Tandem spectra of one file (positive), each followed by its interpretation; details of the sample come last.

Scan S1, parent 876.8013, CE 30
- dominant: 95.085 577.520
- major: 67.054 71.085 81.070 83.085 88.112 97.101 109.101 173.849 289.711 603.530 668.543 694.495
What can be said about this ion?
The ion is C55H106NO6+. A better scan would help confirm this. tR 1688 s.
Peaks: 67.054 C5H7+; 71.085 C5H11+; 81.070 C6H9+; 83.085 C6H11+; 95.085 C7H11+; 97.101 C7H13+; 109.101 C8H13+; 577.520 C37H69O4+

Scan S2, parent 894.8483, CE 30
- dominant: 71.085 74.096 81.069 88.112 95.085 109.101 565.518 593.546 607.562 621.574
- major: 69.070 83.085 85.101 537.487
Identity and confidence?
The ion is C56H112NO6+. Class: Glycerolipids. tR 1693 s.
Peaks: 69.070 C5H9+; 71.085 C5H11+; 81.069 C6H9+; 83.085 C6H11+; 85.101 C6H13+; 95.085 C7H11+; 109.101 C8H13+; 537.487 C34H65O4+; 565.518 C36H69O4+

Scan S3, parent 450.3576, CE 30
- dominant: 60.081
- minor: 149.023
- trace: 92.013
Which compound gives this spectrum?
The ion is C27H48NO4+. A better scan would help confirm this. tR 1690 s.
Peaks: 60.081 C3H10N+; 149.023 C8H5O3+

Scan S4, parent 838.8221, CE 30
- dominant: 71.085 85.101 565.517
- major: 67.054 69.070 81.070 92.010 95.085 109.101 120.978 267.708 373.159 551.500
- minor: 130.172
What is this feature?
Best ion formula, uncertain: C53H108NO5+. tR 1687 s.
Peaks: 67.054 C5H7+; 69.070 C5H9+; 71.085 C5H11+; 81.070 C6H9+; 85.101 C6H13+; 95.085 C7H11+; 109.101 C8H13+

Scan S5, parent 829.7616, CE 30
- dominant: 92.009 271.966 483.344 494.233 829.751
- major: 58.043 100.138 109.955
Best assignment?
The ion is C52H102NaO5+. This ion alone may not settle the call. Some main peaks are unassigned, so the spectrum may be mixed. tR 1688 s.

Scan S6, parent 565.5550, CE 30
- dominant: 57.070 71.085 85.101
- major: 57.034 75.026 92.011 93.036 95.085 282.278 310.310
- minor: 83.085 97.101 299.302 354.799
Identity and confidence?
Candidate ion formulas, none certain: C37H73O3+ (score 0.80, explains 53%). The first would be C37H72O3 as [M+H]+. If C37H73O3+: main product ions: 97.101 C7H13+, 95.085 C7H11+, 85.101 C6H13+, 83.085 C6H11+, 71.085 C5H11+, 57.070 C4H9+, 57.034 C3H5O+. tR 1689 s.

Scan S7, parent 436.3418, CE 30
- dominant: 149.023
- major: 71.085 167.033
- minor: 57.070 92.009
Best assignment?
Ion C26H46NO4+, likely [M+NH4]+ of C26H42O4; structure open. tR 1689 s.
Candidates for C26H42O4 [M+NH4]+, with the chance of each: Dinonyl phthalate, CCCCCCCCCOC(=O)c1ccccc1C(=O)OCCCCCCCCC 0.11; Octyl decyl phthalate, CCCCCCCCCCOC(=O)c1ccccc1C(=O)OCCCCCCCC 0.05; 1-O-heptyl 2-O-undecyl benzene-1,2-dicarboxylate, CCCCCCCCCCCOC(=O)c1ccccc1C(=O)OCCCCCCC 0.04; bis(2-ethylheptyl) benzene-1,2-dicarboxylate, CCCCCC(CC)COC(=O)c1ccccc1C(=O)OCC(CC)CCCCC 0.03; other 0.77
Peaks: 57.070 C4H9+; 71.085 C5H11+; 149.023 C8H5O3+; 167.033 C8H7O4+

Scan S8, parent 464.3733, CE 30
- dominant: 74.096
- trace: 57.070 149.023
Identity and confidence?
Best ion formula, uncertain: C28H50NO4+. tR 1693 s.
Peaks: 74.096 C4H12N+

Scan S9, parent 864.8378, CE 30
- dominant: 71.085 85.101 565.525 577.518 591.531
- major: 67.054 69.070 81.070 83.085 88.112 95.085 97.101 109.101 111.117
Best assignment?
Ion C55H110NO5+, likely [M+NH4]+ of C55H106O5; structure open. A better scan would help confirm this. tR 1686 s.
Peaks: 67.054 C5H7+; 69.070 C5H9+; 71.085 C5H11+; 81.070 C6H9+; 83.085 C6H11+; 85.101 C6H13+; 95.085 C7H11+; 97.101 C7H13+; 109.101 C8H13+; 111.117 C8H15+

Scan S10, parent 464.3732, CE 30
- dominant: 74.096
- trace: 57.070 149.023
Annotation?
Best ion formula, uncertain: C28H50NO4+. tR 1686 s.
Peaks: 74.096 C4H12N+

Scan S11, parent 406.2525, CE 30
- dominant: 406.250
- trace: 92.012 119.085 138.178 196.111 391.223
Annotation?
[M+H]+ of C30H31N; best candidate, uncertain: diAMS, CC(C)(c1ccccc1)c1ccc(Nc2ccc(C(C)(C)c3ccccc3)cc2)cc1. tR 1692 s.
Candidates for C30H31N [M+H]+, with the chance of each: diAMS, CC(C)(c1ccccc1)c1ccc(Nc2ccc(C(C)(C)c3ccccc3)cc2)cc1 0.66; other 0.34
Peaks: 119.085 C9H11+; 196.111 C14H14N+; 406.250 C30H32N+ precursor

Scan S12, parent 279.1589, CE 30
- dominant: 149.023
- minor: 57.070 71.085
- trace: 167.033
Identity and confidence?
[M+H]+ of C16H22O4; best candidate, uncertain: MEHP, CCCCC(CC)COC(=O)c1ccccc1C(=O)O. Class: Benzene and substituted derivatives. tR 1693 s.
Candidates for C16H22O4 [M+H]+, with the chance of each: MEHP, CCCCC(CC)COC(=O)c1ccccc1C(=O)O 0.67; Octyl hydrogen phthalate, CCCCCCCCOC(=O)c1ccccc1C(=O)O 0.04; other 0.29
Peaks: 57.070 C4H9+; 71.085 C5H11+; 149.023 C8H5O3+

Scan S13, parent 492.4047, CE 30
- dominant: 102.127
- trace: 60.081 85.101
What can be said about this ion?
Best ion formula, uncertain: C30H54NO4+. tR 1691 s.

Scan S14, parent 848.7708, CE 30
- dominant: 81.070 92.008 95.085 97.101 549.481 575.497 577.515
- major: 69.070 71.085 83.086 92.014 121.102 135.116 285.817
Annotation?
The ion is C53H102NO6+. Class: Glycerolipids. tR 1691 s.
Peaks: 69.070 C5H9+; 71.085 C5H11+; 81.070 C6H9+; 83.086 C6H11+; 95.085 C7H11+; 97.101 C7H13+; 121.102 C9H13+; 135.116 C10H15+

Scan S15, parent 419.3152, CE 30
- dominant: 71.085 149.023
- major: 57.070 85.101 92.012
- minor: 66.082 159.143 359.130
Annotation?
Ion C26H43O4+, likely [M+H]+ of C26H42O4; structure open. Class: Benzene and substituted derivatives. tR 1688 s.
Candidates for C26H42O4 [M+H]+, with the chance of each: Diisononyl phthalate, CC(C)CCCCCCOC(=O)c1ccccc1C(=O)OCCCCCCC(C)C 0.30; Bis(3,5,5-trimethylhexyl) phthalate, CC(CCOC(=O)c1ccccc1C(=O)OCCC(C)CC(C)(C)C)CC(C)(C)C 0.05; bis(2,4-dimethylheptyl) benzene-1,2-dicarboxylate, CCCC(C)CC(C)COC(=O)c1ccccc1C(=O)OCC(C)CC(C)CCC 0.03; other 0.62
Peaks: 57.070 C4H9+; 71.085 C5H11+; 85.101 C6H13+; 149.023 C8H5O3+

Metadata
Organism: Mus musculus
MS platform: Thermo Q Exactive Orbitrap
Dose: 100 uM
Strain: 3T3-L1
Genotype: wild type
Material: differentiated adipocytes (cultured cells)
Time: 96 h
Treatment: branched-chain fatty acid mix (iso-FA 16:0, iso-FA 17:0, anteiso-FA 17:0)
Project: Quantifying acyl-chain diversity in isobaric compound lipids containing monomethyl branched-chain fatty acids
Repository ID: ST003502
